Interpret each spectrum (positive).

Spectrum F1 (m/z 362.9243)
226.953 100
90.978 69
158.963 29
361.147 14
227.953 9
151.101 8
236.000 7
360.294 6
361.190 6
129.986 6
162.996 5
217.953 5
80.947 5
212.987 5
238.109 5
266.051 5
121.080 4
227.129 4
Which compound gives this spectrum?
Reads as inorganic or metal-containing ion. Elutes at 607 s.

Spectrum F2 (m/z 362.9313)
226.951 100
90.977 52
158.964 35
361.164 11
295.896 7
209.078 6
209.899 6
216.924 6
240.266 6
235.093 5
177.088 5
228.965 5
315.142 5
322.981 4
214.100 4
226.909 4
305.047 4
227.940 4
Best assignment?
Reads as inorganic or metal-containing ion. Elutes at 560 s.

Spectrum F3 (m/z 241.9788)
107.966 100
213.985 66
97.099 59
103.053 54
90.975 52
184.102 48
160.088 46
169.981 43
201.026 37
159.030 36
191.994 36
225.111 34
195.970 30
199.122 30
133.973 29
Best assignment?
Best ion formula, uncertain: C10H6Cl2NO2+. This scan alone may not settle the call. Elutes at 594 s.

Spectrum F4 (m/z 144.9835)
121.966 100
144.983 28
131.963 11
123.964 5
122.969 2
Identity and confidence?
Best ion formula, uncertain: C5H2N2NaS+. This scan alone may not settle the call. Some main peaks are unassigned, so the spectrum may be mixed. Elutes at 587 s.

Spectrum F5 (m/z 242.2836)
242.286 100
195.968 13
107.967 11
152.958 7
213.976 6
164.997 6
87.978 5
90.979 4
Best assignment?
Best ion formula, uncertain: C16H36N+. Elutes at 603 s.

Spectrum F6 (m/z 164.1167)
124.087 100 C6H10N3+ (C3H4 lost)
148.088 19 C8H10N3+ (CH4 lost)
164.116 10
125.083 10
122.070 7 C6H8N3+ (C3H6 lost)
149.063 6
133.065 5
83.085 5 C6H11+ (C3H3N3 lost)
107.063 5
119.976 4
147.094 4
148.170 4
112.051 3
Best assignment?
Likely formula C9H13N3 ([M+H]+, ion C9H14N3+). Elutes at 565 s.

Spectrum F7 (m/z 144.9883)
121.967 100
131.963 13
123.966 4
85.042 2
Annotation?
Reads as inorganic or metal-containing ion. Elutes at 579 s.

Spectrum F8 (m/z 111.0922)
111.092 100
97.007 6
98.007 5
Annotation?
Composition C6H11N2+; not identified further. Elutes at 601 s.

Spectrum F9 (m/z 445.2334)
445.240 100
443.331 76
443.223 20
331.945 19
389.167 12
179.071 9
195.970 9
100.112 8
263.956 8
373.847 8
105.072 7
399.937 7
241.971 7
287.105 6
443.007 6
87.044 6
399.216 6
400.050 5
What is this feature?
Fragments with one fitting formula: 100.112 C6H14N+, 87.044 C4H7O2+. Elutes at 599 s.

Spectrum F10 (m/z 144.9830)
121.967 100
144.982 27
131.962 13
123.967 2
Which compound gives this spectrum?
Best ion formula, uncertain: C5H2N2NaS+. The call may need more than this one scan. Some main peaks are unassigned, so the spectrum may be mixed. Elutes at 564 s.

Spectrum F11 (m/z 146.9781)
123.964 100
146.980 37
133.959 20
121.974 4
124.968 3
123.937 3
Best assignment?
Reads as inorganic or metal-containing ion. Elutes at 585 s.

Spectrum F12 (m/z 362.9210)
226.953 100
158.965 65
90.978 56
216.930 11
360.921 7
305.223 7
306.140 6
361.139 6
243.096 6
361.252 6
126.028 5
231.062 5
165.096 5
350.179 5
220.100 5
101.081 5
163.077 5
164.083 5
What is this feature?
Reads as inorganic or metal-containing ion. Elutes at 586 s.

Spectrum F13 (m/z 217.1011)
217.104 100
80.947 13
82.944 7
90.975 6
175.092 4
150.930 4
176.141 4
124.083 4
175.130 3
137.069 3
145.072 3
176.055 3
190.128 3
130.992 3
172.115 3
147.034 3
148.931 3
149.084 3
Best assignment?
Reads as inorganic or metal-containing ion. This scan alone may not settle the call. Elutes at 587 s.

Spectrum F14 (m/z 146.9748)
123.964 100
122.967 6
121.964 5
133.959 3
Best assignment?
Reads as inorganic or metal-containing ion. Elutes at 598 s.

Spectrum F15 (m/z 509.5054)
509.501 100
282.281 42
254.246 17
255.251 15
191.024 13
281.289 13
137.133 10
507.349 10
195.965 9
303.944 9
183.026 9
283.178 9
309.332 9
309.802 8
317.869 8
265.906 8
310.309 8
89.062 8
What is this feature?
Composition C32H65N2O2+; not identified further. This scan alone may not settle the call. Elutes at 577 s.

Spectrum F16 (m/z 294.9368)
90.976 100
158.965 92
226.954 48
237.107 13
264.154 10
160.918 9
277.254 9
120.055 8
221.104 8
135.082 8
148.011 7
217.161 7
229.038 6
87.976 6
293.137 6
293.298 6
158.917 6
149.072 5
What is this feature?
Reads as inorganic or metal-containing ion. Elutes at 566 s.

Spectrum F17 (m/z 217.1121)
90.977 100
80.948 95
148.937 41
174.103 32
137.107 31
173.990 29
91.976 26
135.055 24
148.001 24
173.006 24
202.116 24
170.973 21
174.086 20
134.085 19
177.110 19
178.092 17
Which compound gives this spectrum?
Fragments with one fitting formula: 137.107 C8H13N2+. Elutes at 600 s.

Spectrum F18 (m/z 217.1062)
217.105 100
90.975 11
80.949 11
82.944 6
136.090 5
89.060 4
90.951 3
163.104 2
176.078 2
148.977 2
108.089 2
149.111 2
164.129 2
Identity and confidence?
Reads as inorganic or metal-containing ion. This scan alone may not settle the call. Elutes at 565 s.

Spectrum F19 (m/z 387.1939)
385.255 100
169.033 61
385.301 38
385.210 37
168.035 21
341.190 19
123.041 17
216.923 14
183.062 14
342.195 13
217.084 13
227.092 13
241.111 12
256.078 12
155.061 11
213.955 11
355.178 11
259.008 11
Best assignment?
Losses from the precursor: CH2O2 to 341.190. Elutes at 606 s.

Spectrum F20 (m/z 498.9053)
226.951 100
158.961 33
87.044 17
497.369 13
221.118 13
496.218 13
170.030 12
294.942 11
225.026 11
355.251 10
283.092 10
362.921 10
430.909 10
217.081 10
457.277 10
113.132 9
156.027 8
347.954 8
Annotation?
Fragments with one fitting formula: 113.132 C8H17+, 87.044 C4H7O2+. Elutes at 581 s.

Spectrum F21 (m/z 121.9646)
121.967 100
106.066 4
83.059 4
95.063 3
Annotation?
Reads as inorganic or metal-containing ion. This scan alone may not settle the call. Elutes at 603 s.

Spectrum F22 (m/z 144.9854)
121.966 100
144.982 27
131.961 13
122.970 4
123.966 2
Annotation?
Best ion formula, uncertain: C5H2N2NaS+. Some main peaks are unassigned, so the spectrum may be mixed. Elutes at 583 s.

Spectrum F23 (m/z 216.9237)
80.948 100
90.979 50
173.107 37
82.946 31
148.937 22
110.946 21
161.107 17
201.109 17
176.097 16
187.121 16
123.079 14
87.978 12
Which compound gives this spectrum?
Probably not a sample metabolite as such: salt cluster ion, C2O2ClF3Na3+. This scan alone may not settle the call. Elutes at 559 s.

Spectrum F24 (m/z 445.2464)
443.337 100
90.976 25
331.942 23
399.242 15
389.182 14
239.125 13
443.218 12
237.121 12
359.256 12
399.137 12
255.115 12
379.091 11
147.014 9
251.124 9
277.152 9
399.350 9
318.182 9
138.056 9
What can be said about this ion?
Losses from the precursor: CH2O2 to 399.242, C4H8 to 389.182. Fragments with one fitting formula: 138.056 C7H8NO2+. Elutes at 602 s.

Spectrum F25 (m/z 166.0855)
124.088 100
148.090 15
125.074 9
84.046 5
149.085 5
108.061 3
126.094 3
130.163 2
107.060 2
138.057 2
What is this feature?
Best ion formula, uncertain: C9H12NO2+. This scan alone may not settle the call. Elutes at 572 s.

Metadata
MS platform: impact
Run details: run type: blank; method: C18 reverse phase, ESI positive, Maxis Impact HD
Dataset: Malawi Legume Study
